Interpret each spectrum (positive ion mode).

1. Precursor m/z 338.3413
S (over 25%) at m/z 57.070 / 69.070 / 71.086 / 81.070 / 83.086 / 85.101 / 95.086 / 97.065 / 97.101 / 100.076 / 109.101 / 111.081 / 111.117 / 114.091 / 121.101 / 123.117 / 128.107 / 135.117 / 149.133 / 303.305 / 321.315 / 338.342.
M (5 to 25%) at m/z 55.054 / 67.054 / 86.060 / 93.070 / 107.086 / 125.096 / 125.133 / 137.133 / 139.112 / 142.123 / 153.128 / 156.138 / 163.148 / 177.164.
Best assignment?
Ion C22H44NO+, likely [M+H]+ of C22H43NO; structure open. Class: Fatty Acyls. Elutes at 1299 s.
Assigned peaks: 55.054: C4H7+; 57.070: C4H9+; 67.054: C5H7+; 69.070: C5H9+; 71.086: C5H11+; 81.070: C6H9+; 83.086: C6H11+; 85.101: C6H13+; 86.060: C4H8NO+; 93.070: C7H9+; 95.086: C7H11+; 97.065: C6H9O+; 97.101: C7H13+; 100.076: C5H10NO+; 107.086: C8H11+; 109.101: C8H13+; 111.081: C7H11O+; 111.117: C8H15+; 114.091: C6H12NO+; 121.101: C9H13+; 123.117: C9H15+; 125.096: C8H13O+; 125.133: C9H17+; 128.107: C7H14NO+; 135.117: C10H15+; 137.133: C10H17+; 139.112: C9H15O+; 142.123: C8H16NO+; 149.133: C11H17+; 153.128: C10H17O+; 156.138: C9H18NO+; 163.148: C12H19+; 177.164: C13H21+; 303.305: C22H39+; 321.315: C22H41O+; 338.342: C22H44NO+ precursor

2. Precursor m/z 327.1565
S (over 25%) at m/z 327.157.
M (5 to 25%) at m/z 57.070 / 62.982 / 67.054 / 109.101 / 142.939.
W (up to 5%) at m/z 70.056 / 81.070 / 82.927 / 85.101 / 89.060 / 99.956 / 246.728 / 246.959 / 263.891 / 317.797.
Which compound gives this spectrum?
Tentative composition C18H24NaO4+. A better scan would help confirm this. Elutes at 1307 s.
Assigned peaks: 57.070: C4H9+; 67.054: C5H7+; 81.070: C6H9+; 85.101: C6H13+; 109.101: C8H13+; 327.157: C18H24NaO4+ precursor
Structure candidates for C18H24O4 [M+Na]+, most likely first: O=C(CC1CC2CC1C1C3C=CC(C3)C21)OC1COCOC1 0.14; something else 0.86

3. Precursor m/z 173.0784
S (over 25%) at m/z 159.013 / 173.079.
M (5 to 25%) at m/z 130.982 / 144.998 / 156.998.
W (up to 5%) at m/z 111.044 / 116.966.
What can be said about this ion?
Tentative composition C6H14NaO4+. Another ion of the same compound would help confirm this. Some main peaks are unassigned, so the spectrum may be mixed. Elutes at 1298 s.

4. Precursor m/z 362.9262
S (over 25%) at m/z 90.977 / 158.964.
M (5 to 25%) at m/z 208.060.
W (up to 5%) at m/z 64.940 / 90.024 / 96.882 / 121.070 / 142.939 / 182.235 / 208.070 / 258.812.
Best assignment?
Likely inorganic or metal-containing ion. Elutes at 1306 s.

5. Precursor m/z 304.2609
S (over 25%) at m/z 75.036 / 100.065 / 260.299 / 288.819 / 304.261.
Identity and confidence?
The ion is C18H35NNaO+. Another ion of the same compound would help confirm this. Elutes at 1307 s.

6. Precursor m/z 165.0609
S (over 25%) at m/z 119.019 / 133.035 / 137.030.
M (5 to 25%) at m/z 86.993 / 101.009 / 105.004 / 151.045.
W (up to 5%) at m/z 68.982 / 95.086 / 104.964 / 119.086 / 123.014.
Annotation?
Reads as magnesium adduct ion (MgC4H13O5+). Elutes at 1298 s.

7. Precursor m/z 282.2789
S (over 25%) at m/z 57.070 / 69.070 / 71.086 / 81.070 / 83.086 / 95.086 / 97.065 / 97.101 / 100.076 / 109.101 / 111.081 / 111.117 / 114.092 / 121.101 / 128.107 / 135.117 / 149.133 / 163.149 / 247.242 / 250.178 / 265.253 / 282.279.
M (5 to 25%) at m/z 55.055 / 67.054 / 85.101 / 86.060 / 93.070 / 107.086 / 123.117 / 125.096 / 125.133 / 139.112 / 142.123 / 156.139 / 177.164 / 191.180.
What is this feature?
Ion C18H36NO+, likely [M+H]+ of C18H35NO; structure open. Class: Fatty Acyls. Elutes at 1296 s.
Assigned peaks: 55.055: C4H7+; 57.070: C4H9+; 67.054: C5H7+; 69.070: C5H9+; 71.086: C5H11+; 81.070: C6H9+; 83.086: C6H11+; 85.101: C6H13+; 86.060: C4H8NO+; 93.070: C7H9+; 95.086: C7H11+; 97.065: C6H9O+; 97.101: C7H13+; 100.076: C5H10NO+; 107.086: C8H11+; 109.101: C8H13+; 111.081: C7H11O+; 111.117: C8H15+; 114.092: C6H12NO+; 121.101: C9H13+; 123.117: C9H15+; 125.096: C8H13O+; 125.133: C9H17+; 128.107: C7H14NO+; 135.117: C10H15+; 139.112: C9H15O+; 142.123: C8H16NO+; 149.133: C11H17+; 156.139: C9H18NO+; 247.242: C18H31+; 265.253: C18H33O+; 282.279: C18H36NO+ precursor

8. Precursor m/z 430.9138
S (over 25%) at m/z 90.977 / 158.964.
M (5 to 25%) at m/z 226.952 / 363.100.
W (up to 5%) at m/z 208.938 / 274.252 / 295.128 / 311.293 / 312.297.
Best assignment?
Reads as salt cluster ion (C6H6O12Na7+). Elutes at 1306 s.

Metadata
Instrument: Q Exactive HF
This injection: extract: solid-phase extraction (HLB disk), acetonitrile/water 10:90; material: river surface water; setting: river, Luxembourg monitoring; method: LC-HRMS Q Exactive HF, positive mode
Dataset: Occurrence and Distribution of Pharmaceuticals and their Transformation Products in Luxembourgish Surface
